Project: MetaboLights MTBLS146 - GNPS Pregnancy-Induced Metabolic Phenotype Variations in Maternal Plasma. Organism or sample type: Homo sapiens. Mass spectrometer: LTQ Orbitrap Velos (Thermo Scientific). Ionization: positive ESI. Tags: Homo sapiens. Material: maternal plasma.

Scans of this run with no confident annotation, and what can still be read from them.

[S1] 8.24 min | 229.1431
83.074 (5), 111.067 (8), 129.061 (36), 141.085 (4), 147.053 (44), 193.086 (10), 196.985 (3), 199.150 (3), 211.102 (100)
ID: The ion is C12H21O4+. This scan alone may not settle the call. Much of the strong signal is not assigned to this ion.

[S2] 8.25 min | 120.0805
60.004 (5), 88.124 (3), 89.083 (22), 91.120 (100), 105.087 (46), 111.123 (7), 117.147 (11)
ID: Ion formula probably C8H10N+. This scan alone may not settle the call. Much of the strong signal is not assigned to this ion.

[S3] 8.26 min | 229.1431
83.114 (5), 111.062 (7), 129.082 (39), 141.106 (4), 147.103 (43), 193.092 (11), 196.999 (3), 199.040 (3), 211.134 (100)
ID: Ion formula probably C12H21O4+. This scan alone may not settle the call. Estimated probability 0.72.
Assigned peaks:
- 147.103: C7H15O3+ loss of C5H6O
- 211.134: C12H19O3+ loss of H2O
